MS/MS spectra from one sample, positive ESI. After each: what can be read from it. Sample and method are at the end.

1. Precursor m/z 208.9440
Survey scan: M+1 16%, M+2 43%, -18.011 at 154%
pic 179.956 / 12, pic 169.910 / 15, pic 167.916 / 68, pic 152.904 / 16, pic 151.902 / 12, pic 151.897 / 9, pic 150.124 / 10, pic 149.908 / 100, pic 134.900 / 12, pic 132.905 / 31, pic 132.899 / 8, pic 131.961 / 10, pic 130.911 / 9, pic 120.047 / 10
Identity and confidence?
Likely inorganic or metal-containing ion. This scan alone may not settle the call. tR 887 s. CE 15.

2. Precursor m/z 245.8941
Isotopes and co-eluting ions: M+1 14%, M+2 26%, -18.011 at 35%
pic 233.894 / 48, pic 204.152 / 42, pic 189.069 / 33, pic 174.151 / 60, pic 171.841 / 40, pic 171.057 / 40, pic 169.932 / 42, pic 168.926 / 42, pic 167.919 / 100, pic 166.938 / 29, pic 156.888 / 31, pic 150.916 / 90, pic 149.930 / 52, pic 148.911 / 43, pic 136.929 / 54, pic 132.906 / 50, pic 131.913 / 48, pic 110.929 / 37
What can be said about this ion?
Likely inorganic or metal-containing ion. This scan alone may not settle the call. tR 890 s. CE 15.

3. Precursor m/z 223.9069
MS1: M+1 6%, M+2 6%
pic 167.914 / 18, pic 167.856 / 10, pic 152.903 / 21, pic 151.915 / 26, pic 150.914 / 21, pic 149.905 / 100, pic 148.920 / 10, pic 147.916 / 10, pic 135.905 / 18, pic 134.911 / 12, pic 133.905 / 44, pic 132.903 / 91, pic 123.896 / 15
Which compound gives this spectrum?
Likely inorganic or metal-containing ion. tR 872 s. CE 15.

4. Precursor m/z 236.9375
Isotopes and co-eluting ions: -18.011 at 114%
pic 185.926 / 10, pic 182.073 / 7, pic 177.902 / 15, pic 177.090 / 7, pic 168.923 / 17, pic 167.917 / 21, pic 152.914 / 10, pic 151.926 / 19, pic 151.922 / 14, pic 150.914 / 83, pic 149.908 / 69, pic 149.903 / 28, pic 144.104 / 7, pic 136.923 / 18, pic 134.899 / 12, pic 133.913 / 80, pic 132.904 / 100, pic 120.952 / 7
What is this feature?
Likely inorganic or metal-containing ion. tR 876 s. CE 15.

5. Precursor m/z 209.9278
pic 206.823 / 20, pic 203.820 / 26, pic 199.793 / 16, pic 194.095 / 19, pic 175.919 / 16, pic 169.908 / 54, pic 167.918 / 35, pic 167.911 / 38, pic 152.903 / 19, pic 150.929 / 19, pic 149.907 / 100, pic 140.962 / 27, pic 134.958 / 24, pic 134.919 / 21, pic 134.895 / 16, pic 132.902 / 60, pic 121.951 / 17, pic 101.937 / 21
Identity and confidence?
Likely inorganic or metal-containing ion. This scan alone may not settle the call. The spectrum may be mixed. tR 865 s. CE 15.

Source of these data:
Acquired on: Waters SYNAPT G2-S
